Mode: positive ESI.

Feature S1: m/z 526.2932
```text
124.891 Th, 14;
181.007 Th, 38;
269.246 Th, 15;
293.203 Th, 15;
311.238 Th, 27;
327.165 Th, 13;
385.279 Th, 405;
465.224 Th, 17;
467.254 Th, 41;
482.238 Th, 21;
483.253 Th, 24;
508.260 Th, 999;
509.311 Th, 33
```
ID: Best ion formula, uncertain: C27H45NO7P+. A better scan would help confirm this. Observed at 404 s.
Peaks: 508.260 C27H41O7P+•

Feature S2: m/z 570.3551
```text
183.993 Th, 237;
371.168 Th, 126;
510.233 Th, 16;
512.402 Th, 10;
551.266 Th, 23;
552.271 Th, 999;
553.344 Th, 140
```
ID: Ion formula C30H53NO7P+; adduct and structure open. A better scan would help confirm this. Much of the strong signal is not assigned to this ion. Observed at 417 s.

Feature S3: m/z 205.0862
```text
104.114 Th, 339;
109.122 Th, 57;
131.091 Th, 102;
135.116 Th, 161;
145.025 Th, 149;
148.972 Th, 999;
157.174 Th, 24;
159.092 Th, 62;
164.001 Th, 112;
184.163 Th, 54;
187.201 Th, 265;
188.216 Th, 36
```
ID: Best ion formula, uncertain: C12H13O3+. A better scan would help confirm this. Much of the strong signal is not assigned to this ion. Observed at 322 s.

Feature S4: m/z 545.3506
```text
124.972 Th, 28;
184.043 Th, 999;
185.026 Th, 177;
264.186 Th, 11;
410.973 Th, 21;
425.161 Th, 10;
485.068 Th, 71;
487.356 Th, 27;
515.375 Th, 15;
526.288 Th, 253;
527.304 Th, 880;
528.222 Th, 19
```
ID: Best ion formula, uncertain: C31H50N2O4P+. This ion alone may not settle the call. Observed at 384 s.

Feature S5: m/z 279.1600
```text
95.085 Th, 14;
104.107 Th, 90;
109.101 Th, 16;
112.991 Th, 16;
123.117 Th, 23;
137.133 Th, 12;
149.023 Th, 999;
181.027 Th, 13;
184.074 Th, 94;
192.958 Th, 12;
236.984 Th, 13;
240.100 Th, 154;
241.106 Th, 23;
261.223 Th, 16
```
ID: Tentatively Dibutyl phthalate, CCCCOC(=O)c1ccccc1C(=O)OCCCC or a related isomer (C16H22O4, [M+H]+). Class: Benzene and substituted derivatives. Observed at 411 s.
Structure candidates for C16H22O4 [M+H]+, most likely first: Dibutyl phthalate, CCCCOC(=O)c1ccccc1C(=O)OCCCC, p=0.50 | Diisobutyl phthalate, CC(C)COC(=O)c1ccccc1C(=O)OCC(C)C, p=0.07 | MEHP, CCCCC(CC)COC(=O)c1ccccc1C(=O)O, p=0.05 | none of these, p=0.38
Peaks: 149.023 C8H5O3+

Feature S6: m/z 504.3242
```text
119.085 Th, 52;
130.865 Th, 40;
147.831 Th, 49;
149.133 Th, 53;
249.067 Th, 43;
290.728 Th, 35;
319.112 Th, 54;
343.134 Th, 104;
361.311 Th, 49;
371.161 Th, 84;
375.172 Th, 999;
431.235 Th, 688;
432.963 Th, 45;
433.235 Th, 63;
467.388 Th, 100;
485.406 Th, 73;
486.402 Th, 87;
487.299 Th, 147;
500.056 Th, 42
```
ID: Best ion formula, uncertain: C29H47NO4P+. Observed at 386 s.
Structure candidates for C29H43O4P [M+NH4]+, most likely first: CC(C)(C)c1cc2c(c(C(C)(C)C)c1)OP(=O)(O)Oc1c(cc(C(C)(C)C)cc1C(C)(C)C)C2, p=0.47 | none of these, p=0.53
Peaks: 487.299 C29H44O4P+ loss of NH3 | 431.235 C25H36O4P+ loss of C4H11N | 375.172 C21H28O4P+ | 249.067 C13H14O3P+ | 149.133 C11H17+ | 119.085 C9H11+

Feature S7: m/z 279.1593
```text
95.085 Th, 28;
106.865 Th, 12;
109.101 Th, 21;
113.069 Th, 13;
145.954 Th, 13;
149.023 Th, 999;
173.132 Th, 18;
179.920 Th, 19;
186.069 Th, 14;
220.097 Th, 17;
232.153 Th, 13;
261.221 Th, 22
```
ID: Tentatively Dibutyl phthalate, CCCCOC(=O)c1ccccc1C(=O)OCCCC or a related isomer (C16H22O4, [M+H]+). Observed at 342 s.
Structure candidates for C16H22O4 [M+H]+, most likely first: Dibutyl phthalate, CCCCOC(=O)c1ccccc1C(=O)OCCCC, p=0.52 | Diisobutyl phthalate, CC(C)COC(=O)c1ccccc1C(=O)OCC(C)C, p=0.07 | MEHP, CCCCC(CC)COC(=O)c1ccccc1C(=O)O, p=0.05 | none of these, p=0.36
Peaks: 149.023 C8H5O3+

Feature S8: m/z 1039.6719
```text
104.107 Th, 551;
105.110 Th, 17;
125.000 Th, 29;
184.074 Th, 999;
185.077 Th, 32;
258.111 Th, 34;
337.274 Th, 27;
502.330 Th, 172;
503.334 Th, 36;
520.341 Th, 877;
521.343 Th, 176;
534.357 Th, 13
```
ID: Best ion formula, uncertain: C52H101N2O14P2+. Class: Glycerophospholipids. Observed at 412 s.
Peaks: 184.074 C5H15NO4P+ | 104.107 C5H14NO+

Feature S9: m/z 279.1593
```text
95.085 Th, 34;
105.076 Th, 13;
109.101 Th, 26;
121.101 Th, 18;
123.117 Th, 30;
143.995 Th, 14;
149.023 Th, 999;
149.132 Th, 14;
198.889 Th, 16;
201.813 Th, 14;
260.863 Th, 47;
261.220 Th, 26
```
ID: Tentatively Dibutyl phthalate, CCCCOC(=O)c1ccccc1C(=O)OCCCC or a related isomer (C16H22O4, [M+H]+). Observed at 315 s.
Structure candidates for C16H22O4 [M+H]+, most likely first: Dibutyl phthalate, CCCCOC(=O)c1ccccc1C(=O)OCCCC, p=0.51 | Diisobutyl phthalate, CC(C)COC(=O)c1ccccc1C(=O)OCC(C)C, p=0.07 | MEHP, CCCCC(CC)COC(=O)c1ccccc1C(=O)O, p=0.05 | none of these, p=0.37
Peaks: 149.023 C8H5O3+

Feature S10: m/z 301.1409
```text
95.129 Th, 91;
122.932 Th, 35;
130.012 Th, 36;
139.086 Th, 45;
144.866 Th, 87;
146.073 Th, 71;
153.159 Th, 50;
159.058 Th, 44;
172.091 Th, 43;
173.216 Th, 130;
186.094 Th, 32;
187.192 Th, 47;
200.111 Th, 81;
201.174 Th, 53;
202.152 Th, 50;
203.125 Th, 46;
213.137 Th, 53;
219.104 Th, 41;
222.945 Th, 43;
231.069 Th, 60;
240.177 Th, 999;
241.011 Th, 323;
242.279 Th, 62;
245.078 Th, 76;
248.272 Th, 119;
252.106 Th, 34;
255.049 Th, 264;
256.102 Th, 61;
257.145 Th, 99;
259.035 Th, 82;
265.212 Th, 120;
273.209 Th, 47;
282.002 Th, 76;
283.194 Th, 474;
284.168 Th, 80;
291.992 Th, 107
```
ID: Best ion formula, uncertain: C16H22NaO4+. Much of the strong signal is not assigned to this ion. Observed at 324 s.

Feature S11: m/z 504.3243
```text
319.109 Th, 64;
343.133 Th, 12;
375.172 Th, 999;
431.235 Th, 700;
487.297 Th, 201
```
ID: Best ion formula, uncertain: C29H47NO4P+. Observed at 344 s.
Structure candidates for C29H43O4P [M+NH4]+, most likely first: CC(C)(C)c1cc2c(c(C(C)(C)C)c1)OP(=O)(O)Oc1c(cc(C(C)(C)C)cc1C(C)(C)C)C2, p=0.47 | none of these, p=0.53
Peaks: 487.297 C29H44O4P+ loss of NH3 | 431.235 C25H36O4P+ loss of C4H11N | 375.172 C21H28O4P+ | 319.109 C17H20O4P+

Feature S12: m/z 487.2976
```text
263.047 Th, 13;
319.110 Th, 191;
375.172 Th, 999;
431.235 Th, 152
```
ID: [M+H]+ of C29H43O4P; best candidate, uncertain: CC(C)(C)c1cc2c(c(C(C)(C)C)c1)OP(=O)(O)Oc1c(cc(C(C)(C)C)cc1C(C)(C)C)C2. Observed at 366 s.
Structure candidates for C29H43O4P [M+H]+, most likely first: CC(C)(C)c1cc2c(c(C(C)(C)C)c1)OP(=O)(O)Oc1c(cc(C(C)(C)C)cc1C(C)(C)C)C2, p=0.54 | CC(C)(C)c1ccc2c(C(C)(C)C)c1Cc1c(C(C)(C)C)ccc(c1C(C)(C)C)OP(=O)(O)O2, p=0.04 | COP1(=O)Oc2c(cc(C(C)(C)C)cc2C(C)(C)C)-c2cc(C(C)(C)C)cc(C(C)(C)C)c2O1, p=0.04 | CC(C)(C)c1cc2c(c(C(C)(C)C)c1)Cc1c(cc(C(C)(C)C)cc1C(C)(C)C)OP(=O)(O)O2, p=0.04 | none of these, p=0.34
Peaks: 431.235 C25H36O4P+ loss of C4H8 | 375.172 C21H28O4P+ | 319.110 C17H20O4P+

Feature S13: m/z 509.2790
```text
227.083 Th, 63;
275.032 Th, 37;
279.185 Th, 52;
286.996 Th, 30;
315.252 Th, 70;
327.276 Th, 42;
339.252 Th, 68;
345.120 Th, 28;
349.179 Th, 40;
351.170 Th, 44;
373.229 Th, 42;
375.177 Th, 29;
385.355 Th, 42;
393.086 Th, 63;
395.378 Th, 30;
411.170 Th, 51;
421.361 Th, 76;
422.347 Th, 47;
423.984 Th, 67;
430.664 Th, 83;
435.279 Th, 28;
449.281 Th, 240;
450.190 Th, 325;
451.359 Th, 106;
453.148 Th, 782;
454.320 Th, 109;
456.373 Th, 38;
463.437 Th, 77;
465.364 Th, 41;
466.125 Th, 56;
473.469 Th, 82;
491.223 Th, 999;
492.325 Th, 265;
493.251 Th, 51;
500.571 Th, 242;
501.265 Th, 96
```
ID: Ion formula C29H43NaO4P+; adduct and structure open. This ion alone may not settle the call. Much of the strong signal is not assigned to this ion. Observed at 380 s.

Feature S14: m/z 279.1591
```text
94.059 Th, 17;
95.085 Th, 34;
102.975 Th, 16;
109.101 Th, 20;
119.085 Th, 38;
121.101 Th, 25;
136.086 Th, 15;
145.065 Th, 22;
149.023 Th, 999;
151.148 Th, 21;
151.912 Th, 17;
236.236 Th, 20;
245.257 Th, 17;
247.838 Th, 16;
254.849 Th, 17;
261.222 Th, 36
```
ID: Tentatively Dibutyl phthalate, CCCCOC(=O)c1ccccc1C(=O)OCCCC or a related isomer (C16H22O4, [M+H]+). Observed at 362 s.
Structure candidates for C16H22O4 [M+H]+, most likely first: Dibutyl phthalate, CCCCOC(=O)c1ccccc1C(=O)OCCCC, p=0.51 | Diisobutyl phthalate, CC(C)COC(=O)c1ccccc1C(=O)OCC(C)C, p=0.07 | MEHP, CCCCC(CC)COC(=O)c1ccccc1C(=O)O, p=0.05 | none of these, p=0.37
Peaks: 149.023 C8H5O3+

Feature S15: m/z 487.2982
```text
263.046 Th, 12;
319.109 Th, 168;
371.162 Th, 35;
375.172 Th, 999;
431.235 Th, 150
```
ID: [M+H]+ of C29H43O4P; best candidate, uncertain: CC(C)(C)c1cc2c(c(C(C)(C)C)c1)OP(=O)(O)Oc1c(cc(C(C)(C)C)cc1C(C)(C)C)C2. Class: Organic phosphoric acids and derivatives. Observed at 336 s.
Structure candidates for C29H43O4P [M+H]+, most likely first: CC(C)(C)c1cc2c(c(C(C)(C)C)c1)OP(=O)(O)Oc1c(cc(C(C)(C)C)cc1C(C)(C)C)C2, p=0.52 | none of these, p=0.48
Peaks: 431.235 C25H36O4P+ loss of C4H8 | 375.172 C21H28O4P+ | 319.109 C17H20O4P+

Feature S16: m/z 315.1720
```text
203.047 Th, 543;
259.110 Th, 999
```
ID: Ion C16H28O4P+, likely [M+H]+ of C16H27O4P; structure open. Observed at 368 s.
Peaks: 259.110 C12H20O4P+ loss of C4H8 | 203.047 C8H12O4P+

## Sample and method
Species: Homo sapiens
MS platform: LTQ Velos ETD
Material: blood plasma
Method: LC-MS/MS lipidomics, positive mode
Clinical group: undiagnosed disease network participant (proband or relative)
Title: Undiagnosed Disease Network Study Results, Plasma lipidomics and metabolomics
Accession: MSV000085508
